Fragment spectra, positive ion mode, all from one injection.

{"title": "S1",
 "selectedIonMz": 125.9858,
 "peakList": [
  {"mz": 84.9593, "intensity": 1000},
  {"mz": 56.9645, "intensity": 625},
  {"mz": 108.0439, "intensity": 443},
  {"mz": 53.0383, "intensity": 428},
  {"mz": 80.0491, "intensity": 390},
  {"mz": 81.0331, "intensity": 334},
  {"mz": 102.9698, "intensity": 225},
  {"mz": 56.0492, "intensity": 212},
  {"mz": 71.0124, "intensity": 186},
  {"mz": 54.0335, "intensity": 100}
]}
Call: Formula: undetermined. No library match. The spectrum may be mixed. Observed at 582 s. Collision energy 35.

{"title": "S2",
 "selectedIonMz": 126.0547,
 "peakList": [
  {"mz": 126.0546, "intensity": 1000, "assignment": "precursor"},
  {"mz": 84.9594, "intensity": 288},
  {"mz": 56.9645, "intensity": 191},
  {"mz": 81.0332, "intensity": 107, "assignment": "C5H5O+"},
  {"mz": 108.0440, "intensity": 105, "assignment": "C6H6NO+"},
  {"mz": 53.0384, "intensity": 101, "assignment": "C4H5+"},
  {"mz": 80.0492, "intensity": 78, "assignment": "C5H6N+"},
  {"mz": 56.0492, "intensity": 64, "assignment": "C3H6N+"},
  {"mz": 102.9699, "intensity": 58},
  {"mz": 71.0125, "intensity": 56, "assignment": "C3H3O2+"}
]}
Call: C6H8NO2+; most likely C6H7NO2 as [M+H]+. No structure assigned. (p = 0.80). Observed at 586 s. Collision energy 35.
Candidates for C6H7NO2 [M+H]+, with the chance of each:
7-methyl-4H-1,4-oxazepin-5-one, CC1=CC(=O)NC=CO1 (9%)
2-methyl-4H-1,4-oxazepin-5-one, CC1=CNC(=O)C=CO1 (6%)
Cc1occc(=O)c1N (in silico) (4%)
2-methyl-1,4-oxazepin-6-ol, CC1=CN=CC(O)=CO1 (3%)
Cc1c(N)occc1=O (in silico) (3%)
none of these (75%)

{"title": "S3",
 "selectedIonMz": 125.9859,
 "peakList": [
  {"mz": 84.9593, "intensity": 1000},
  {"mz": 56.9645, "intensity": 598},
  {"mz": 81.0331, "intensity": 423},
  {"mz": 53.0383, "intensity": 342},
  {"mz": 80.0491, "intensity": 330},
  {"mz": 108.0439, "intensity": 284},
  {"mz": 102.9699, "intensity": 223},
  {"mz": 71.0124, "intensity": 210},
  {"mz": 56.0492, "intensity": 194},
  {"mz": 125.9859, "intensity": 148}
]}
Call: Formula: undetermined. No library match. The spectrum may be mixed. Observed at 586 s. Collision energy 35.

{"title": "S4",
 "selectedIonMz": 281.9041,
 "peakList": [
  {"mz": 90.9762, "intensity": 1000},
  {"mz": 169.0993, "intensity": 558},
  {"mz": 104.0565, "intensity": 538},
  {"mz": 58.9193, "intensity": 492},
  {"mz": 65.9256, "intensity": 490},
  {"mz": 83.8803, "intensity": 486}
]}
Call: Likely inorganic or metal-containing ion. (p = 0.65). Observed at 584 s. Collision energy 35.

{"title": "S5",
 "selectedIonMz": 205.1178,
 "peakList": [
  {"mz": 146.0444, "intensity": 1000, "assignment": "C5H8NO4+"},
  {"mz": 60.0805, "intensity": 426, "assignment": "C3H10N+"},
  {"mz": 175.8369, "intensity": 292},
  {"mz": 52.9758, "intensity": 274},
  {"mz": 57.9805, "intensity": 236}
]}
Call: C8H17N2O4+; most likely C8H16N2O4 as [M+H]+. No structure assigned. Likely class: Carboxylic acids and derivatives. (p = 0.72). Observed at 580 s. Collision energy 35.

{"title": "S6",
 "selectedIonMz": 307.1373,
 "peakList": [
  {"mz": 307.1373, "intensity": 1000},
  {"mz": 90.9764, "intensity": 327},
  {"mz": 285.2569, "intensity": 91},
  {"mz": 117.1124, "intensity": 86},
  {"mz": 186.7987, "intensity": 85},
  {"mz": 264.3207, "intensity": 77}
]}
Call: Best ion formula, uncertain: C12H20N4NaO4+. A better scan would help confirm this. Observed at 586 s. Collision energy 35.

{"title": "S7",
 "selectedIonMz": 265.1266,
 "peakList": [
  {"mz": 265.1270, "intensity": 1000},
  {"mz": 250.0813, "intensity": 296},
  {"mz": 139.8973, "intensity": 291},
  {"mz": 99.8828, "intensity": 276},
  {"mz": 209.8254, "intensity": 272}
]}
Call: Best ion formula, uncertain: C10H18N4NaO3+. A better scan would help confirm this. Much of the strong signal is not assigned to this ion. Observed at 579 s. Collision energy 35.

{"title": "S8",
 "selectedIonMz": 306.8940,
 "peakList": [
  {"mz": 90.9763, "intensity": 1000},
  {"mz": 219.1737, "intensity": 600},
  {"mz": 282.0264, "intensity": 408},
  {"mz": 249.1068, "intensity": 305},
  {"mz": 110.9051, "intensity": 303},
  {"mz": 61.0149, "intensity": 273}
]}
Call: Likely inorganic or metal-containing ion. A better scan would help confirm this. (p = 0.78). Observed at 582 s. Collision energy 35.

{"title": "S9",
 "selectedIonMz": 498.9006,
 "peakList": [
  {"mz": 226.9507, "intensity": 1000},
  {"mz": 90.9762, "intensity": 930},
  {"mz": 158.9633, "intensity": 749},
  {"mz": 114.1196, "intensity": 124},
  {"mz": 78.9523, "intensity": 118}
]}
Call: Reads as salt cluster ion (C7H3O10F6Na6+). (p = 0.96). Observed at 585 s. Collision energy 35.

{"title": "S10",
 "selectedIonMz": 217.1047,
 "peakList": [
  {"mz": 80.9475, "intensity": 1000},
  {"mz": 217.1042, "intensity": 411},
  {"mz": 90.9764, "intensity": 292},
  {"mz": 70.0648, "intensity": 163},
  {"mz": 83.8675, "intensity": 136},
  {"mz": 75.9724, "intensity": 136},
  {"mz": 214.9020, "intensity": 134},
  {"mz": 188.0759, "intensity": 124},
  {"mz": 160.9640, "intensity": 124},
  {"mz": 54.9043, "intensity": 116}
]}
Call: Formula: undetermined. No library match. The spectrum may be mixed. Observed at 586 s. Collision energy 35.

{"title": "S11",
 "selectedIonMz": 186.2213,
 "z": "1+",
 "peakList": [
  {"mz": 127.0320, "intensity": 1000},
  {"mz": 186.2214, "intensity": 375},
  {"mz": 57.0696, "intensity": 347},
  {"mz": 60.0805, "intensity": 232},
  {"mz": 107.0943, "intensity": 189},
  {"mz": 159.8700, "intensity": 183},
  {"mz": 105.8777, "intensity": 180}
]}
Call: Composition C12H28N+; not identified further. The spectrum may be mixed. Observed at 579 s. Collision energy 35.

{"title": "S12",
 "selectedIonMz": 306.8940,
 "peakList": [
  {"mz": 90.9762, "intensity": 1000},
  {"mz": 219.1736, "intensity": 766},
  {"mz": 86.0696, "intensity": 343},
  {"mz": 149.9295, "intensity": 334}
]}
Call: Likely inorganic or metal-containing ion. A better scan would help confirm this. (p = 0.78). Observed at 578 s. Collision energy 35.

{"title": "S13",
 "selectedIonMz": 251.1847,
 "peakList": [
  {"mz": 59.0489, "intensity": 1000, "assignment": "C3H7O+"},
  {"mz": 98.9839, "intensity": 497},
  {"mz": 101.9694, "intensity": 204},
  {"mz": 118.1300, "intensity": 201}
]}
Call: Best ion formula, uncertain: C12H27O5+. (p = 0.61). Observed at 586 s. Collision energy 35.
Candidates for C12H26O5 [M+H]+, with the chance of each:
Tetrapropylene glycol, CC(O)COC(C)COC(C)COC(C)CO (40%)
none of these (60%)

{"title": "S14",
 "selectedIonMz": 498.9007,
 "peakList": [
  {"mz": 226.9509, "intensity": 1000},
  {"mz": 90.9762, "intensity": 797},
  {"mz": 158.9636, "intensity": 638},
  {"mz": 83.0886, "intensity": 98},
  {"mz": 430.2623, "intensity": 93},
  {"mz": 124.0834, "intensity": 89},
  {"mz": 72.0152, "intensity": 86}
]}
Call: Reads as salt cluster ion (C7H3O10F6Na6+). (p = 0.96). Observed at 581 s. Collision energy 35.

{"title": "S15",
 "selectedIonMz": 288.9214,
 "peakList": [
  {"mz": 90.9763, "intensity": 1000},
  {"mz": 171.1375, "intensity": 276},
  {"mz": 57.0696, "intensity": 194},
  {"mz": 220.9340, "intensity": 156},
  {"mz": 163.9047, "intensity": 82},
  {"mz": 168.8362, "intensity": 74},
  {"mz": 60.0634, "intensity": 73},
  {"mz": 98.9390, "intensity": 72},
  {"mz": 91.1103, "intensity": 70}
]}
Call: Formula: undetermined. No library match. Observed at 584 s. Collision energy 35.

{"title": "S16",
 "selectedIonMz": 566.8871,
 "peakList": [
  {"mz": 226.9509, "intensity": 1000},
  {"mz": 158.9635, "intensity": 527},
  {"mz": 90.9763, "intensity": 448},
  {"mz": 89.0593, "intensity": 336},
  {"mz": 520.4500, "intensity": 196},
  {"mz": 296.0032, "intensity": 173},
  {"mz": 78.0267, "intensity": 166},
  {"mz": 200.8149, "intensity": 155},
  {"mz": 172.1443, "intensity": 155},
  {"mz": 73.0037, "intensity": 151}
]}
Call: Likely inorganic or metal-containing ion. A better scan would help confirm this. (p = 0.78) The spectrum may be mixed. Observed at 585 s. Collision energy 35.

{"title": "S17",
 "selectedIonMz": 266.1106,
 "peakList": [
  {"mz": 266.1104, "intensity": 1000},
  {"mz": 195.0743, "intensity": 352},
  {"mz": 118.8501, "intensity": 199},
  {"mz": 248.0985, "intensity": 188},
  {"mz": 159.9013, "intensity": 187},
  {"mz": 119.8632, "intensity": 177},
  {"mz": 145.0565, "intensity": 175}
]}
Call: Best ion formula, uncertain: C10H17N3NaO4+. Another ion of the same compound would help confirm this. Observed at 588 s. Collision energy 35.

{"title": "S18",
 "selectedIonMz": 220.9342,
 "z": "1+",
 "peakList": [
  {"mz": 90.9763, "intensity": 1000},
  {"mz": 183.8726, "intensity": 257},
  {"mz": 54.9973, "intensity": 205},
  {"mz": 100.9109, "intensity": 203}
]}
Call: Likely inorganic or metal-containing ion. (p = 0.65). Observed at 585 s. Collision energy 35.

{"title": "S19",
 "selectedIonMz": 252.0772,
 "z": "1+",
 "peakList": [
  {"mz": 178.0406, "intensity": 1000, "assignment": "C6H9N3NaS+"},
  {"mz": 252.0773, "intensity": 855, "assignment": "precursor"},
  {"mz": 165.0088, "intensity": 677, "assignment": "C5H6N2NaOS+"},
  {"mz": 149.0143, "intensity": 601, "assignment": "C5H6N2NaS+"},
  {"mz": 103.9954, "intensity": 363},
  {"mz": 165.1714, "intensity": 311},
  {"mz": 62.0092, "intensity": 297},
  {"mz": 193.0635, "intensity": 272},
  {"mz": 153.1987, "intensity": 250}
]}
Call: Likely Ergothioneine, C[N+](C)(C)C(Cc1cnc([S-])[nH]1)C(=O)O (C9H15N3O2S, [M+Na]+). Likely class: Carboxylic acids and derivatives. Another ion of the same compound would help confirm this. (p = 0.72). Observed at 584 s. Collision energy 35.

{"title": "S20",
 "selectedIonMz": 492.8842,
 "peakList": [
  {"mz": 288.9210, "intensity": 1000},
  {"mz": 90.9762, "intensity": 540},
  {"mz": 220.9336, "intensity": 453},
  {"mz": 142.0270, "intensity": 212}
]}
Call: Likely inorganic or metal-containing ion. (p = 0.80). Observed at 587 s. Collision energy 35.

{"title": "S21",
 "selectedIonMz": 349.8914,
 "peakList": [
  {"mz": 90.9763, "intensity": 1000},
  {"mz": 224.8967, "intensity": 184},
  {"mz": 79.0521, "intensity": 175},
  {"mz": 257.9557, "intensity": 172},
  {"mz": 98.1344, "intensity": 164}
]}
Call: Likely inorganic or metal-containing ion. (p = 0.65). Observed at 578 s. Collision energy 35.

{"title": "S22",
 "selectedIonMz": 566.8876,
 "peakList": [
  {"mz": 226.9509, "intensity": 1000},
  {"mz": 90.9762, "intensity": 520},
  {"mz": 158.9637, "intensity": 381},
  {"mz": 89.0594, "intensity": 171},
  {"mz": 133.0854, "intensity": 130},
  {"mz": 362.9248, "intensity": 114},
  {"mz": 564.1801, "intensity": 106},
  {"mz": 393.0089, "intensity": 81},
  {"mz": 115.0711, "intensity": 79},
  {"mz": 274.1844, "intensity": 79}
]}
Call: Likely inorganic or metal-containing ion. (p = 0.80). Observed at 578 s. Collision energy 35.

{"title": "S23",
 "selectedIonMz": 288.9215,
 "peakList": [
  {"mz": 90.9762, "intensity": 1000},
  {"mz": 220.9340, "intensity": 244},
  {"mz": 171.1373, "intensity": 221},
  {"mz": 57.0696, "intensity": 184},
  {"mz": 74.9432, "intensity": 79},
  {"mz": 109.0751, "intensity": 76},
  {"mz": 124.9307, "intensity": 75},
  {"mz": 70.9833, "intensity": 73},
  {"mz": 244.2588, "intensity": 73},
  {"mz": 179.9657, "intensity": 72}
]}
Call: Formula: undetermined. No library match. Observed at 581 s. Collision energy 35.

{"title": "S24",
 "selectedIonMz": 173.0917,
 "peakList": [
  {"mz": 173.0916, "intensity": 1000, "assignment": "precursor"},
  {"mz": 56.0492, "intensity": 280, "assignment": "C3H6N+"},
  {"mz": 84.0440, "intensity": 114, "assignment": "C4H6NO+"},
  {"mz": 111.0913, "intensity": 103, "assignment": "C6H11N2+"},
  {"mz": 70.0648, "intensity": 75, "assignment": "C4H8N+"},
  {"mz": 86.0597, "intensity": 53, "assignment": "C4H8NO+"},
  {"mz": 68.0492, "intensity": 53, "assignment": "C4H6N+"},
  {"mz": 52.9182, "intensity": 40},
  {"mz": 62.9456, "intensity": 34},
  {"mz": 50.9763, "intensity": 34}
]}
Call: C7H13N2O3+; most likely C7H12N2O3 as [M+H]+. No structure assigned. (p = 0.88). Observed at 584 s. Collision energy 35.

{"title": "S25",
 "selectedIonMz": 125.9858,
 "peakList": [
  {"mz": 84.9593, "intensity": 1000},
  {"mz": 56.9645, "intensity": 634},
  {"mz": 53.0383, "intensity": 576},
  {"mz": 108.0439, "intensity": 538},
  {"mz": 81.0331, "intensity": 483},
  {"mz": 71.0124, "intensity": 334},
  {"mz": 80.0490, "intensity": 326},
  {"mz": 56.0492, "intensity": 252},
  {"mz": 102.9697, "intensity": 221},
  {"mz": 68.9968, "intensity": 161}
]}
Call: Formula: undetermined. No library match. The spectrum may be mixed. Observed at 579 s. Collision energy 35.

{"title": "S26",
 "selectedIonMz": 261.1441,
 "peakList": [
  {"mz": 86.0960, "intensity": 1000, "assignment": "C5H12N+"},
  {"mz": 84.0439, "intensity": 753, "assignment": "C4H6NO+"},
  {"mz": 156.1205, "intensity": 341},
  {"mz": 132.1014, "intensity": 299, "assignment": "C6H14NO2+"}
]}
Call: [M+H]+ of C11H20N2O5; a weak lead is gamma-Glutamylleucine, CC(C)CC(NC(=O)CCC(N)C(=O)O)C(=O)O or something close to it. Likely class: Carboxylic acids and derivatives. (p = 0.50) The spectrum may be mixed. Observed at 583 s. Collision energy 35.
Candidates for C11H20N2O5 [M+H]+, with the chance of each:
gamma-Glutamylleucine, CC(C)CC(NC(=O)CCC(N)C(=O)O)C(=O)O (50%)
gamma-Glu-Ile, CCC(C)C(NC(=O)CCC(N)C(=O)O)C(=O)O (17%)
Glu-Leu, CC(C)CC(NC(=O)C(N)CCC(=O)O)C(=O)O (12%)
2-[[(4S)-4-amino-4-carboxybutanoyl]amino]hexanoic acid, CCCCC(NC(=O)CCC(N)C(=O)O)C(=O)O (4%)
none of these (17%)

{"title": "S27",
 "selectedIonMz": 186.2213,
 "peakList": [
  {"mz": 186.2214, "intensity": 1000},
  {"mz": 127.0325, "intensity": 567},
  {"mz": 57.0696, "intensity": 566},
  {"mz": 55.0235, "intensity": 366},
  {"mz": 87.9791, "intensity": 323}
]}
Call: Composition C12H28N+; not identified further. Observed at 586 s. Collision energy 35.

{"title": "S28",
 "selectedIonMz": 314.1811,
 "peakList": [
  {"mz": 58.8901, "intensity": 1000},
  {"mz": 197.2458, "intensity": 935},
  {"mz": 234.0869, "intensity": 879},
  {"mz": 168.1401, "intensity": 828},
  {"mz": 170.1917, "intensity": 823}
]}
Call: Composition C13H24N5O4+; not identified further. A better scan would help confirm this. Much of the strong signal is not assigned to this ion. Observed at 580 s. Collision energy 35.

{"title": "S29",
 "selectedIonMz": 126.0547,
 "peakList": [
  {"mz": 126.0546, "intensity": 1000, "assignment": "precursor"},
  {"mz": 84.9594, "intensity": 286},
  {"mz": 56.9645, "intensity": 160},
  {"mz": 81.0332, "intensity": 107, "assignment": "C5H5O+"},
  {"mz": 53.0383, "intensity": 105, "assignment": "C4H5+"},
  {"mz": 108.0440, "intensity": 87, "assignment": "C6H6NO+"},
  {"mz": 71.0124, "intensity": 82, "assignment": "C3H3O2+"},
  {"mz": 80.0492, "intensity": 79, "assignment": "C5H6N+"},
  {"mz": 102.9698, "intensity": 71},
  {"mz": 56.0493, "intensity": 64, "assignment": "C3H6N+"}
]}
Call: C6H8NO2+; most likely C6H7NO2 as [M+H]+. No structure assigned. (p = 0.80). Observed at 583 s. Collision energy 35.
Candidates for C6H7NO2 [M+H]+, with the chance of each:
7-methyl-4H-1,4-oxazepin-5-one, CC1=CC(=O)NC=CO1 (9%)
2-methyl-4H-1,4-oxazepin-5-one, CC1=CNC(=O)C=CO1 (6%)
Cc1occc(=O)c1N (in silico) (4%)
2-methyl-1,4-oxazepin-6-ol, CC1=CN=CC(O)=CO1 (3%)
Cc1c(N)occc1=O (in silico) (3%)
none of these (75%)

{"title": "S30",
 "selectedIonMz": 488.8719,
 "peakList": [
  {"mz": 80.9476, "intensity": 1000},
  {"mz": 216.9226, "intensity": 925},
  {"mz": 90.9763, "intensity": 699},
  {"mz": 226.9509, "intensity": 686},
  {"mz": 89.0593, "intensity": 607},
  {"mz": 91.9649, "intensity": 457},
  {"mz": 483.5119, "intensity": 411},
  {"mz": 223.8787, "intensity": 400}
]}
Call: Likely inorganic or metal-containing ion. (p = 0.80). Observed at 578 s. Collision energy 35.

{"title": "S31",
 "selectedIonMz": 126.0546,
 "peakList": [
  {"mz": 126.0545, "intensity": 1000, "assignment": "precursor"},
  {"mz": 84.9594, "intensity": 242},
  {"mz": 56.9645, "intensity": 179},
  {"mz": 53.0383, "intensity": 115, "assignment": "C4H5+"},
  {"mz": 81.0332, "intensity": 113, "assignment": "C5H5O+"},
  {"mz": 108.0439, "intensity": 87, "assignment": "C6H6NO+"},
  {"mz": 71.0124, "intensity": 69, "assignment": "C3H3O2+"},
  {"mz": 80.0491, "intensity": 69, "assignment": "C5H6N+"},
  {"mz": 56.0492, "intensity": 65, "assignment": "C3H6N+"},
  {"mz": 102.9699, "intensity": 56}
]}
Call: C6H8NO2+; most likely C6H7NO2 as [M+H]+. No structure assigned. (p = 0.80). Observed at 580 s. Collision energy 35.
Candidates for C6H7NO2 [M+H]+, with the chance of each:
7-methyl-4H-1,4-oxazepin-5-one, CC1=CC(=O)NC=CO1 (9%)
2-methyl-4H-1,4-oxazepin-5-one, CC1=CNC(=O)C=CO1 (6%)
Cc1occc(=O)c1N (in silico) (4%)
2-methyl-1,4-oxazepin-6-ol, CC1=CN=CC(O)=CO1 (3%)
Cc1c(N)occc1=O (in silico) (3%)
none of these (75%)

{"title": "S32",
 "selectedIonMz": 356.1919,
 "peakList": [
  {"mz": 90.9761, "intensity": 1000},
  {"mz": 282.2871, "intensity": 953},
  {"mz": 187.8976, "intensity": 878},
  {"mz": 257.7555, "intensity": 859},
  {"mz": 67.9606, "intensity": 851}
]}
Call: Composition C15H26N5O5+; not identified further. A better scan would help confirm this. Much of the strong signal is not assigned to this ion. The spectrum may be mixed. Observed at 585 s. Collision energy 35.

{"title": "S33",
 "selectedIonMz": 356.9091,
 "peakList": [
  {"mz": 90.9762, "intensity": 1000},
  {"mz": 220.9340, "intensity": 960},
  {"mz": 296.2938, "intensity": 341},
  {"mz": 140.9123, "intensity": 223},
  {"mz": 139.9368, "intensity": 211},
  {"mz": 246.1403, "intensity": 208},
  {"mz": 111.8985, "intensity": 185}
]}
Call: Likely inorganic or metal-containing ion. (p = 0.65). Observed at 581 s. Collision energy 35.

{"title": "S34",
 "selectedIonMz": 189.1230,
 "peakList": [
  {"mz": 130.0493, "intensity": 1000, "assignment": "C5H8NO3+"},
  {"mz": 86.0596, "intensity": 925, "assignment": "C4H8NO+"},
  {"mz": 70.0647, "intensity": 868, "assignment": "C4H8N+"},
  {"mz": 112.0758, "intensity": 743, "assignment": "C6H10NO+"},
  {"mz": 121.9959, "intensity": 735}
]}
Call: C8H17N2O3+; most likely C8H16N2O3 as [M+H]+. No structure assigned. (p = 0.80). Observed at 582 s. Collision energy 35.
Candidates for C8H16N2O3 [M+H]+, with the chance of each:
CC(=O)NCCCC(N)CC(=O)O (15%)
6-amino-1,2,3,5,6,7,8,8a-octahydroindolizine-1,7,8-triol, NC1CN2CCC(O)C2C(O)C1O (6%)
none of these (79%)

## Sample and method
Species: Homo sapiens
MS platform: Obitrap ID-X Tribrid
Clinical group: deceased body donor
Method: HILIC, positive ESI, metabolomics
Decomposition stage: Skeletonised
Time: 219 days post-mortem
Material: tibial bone
Title: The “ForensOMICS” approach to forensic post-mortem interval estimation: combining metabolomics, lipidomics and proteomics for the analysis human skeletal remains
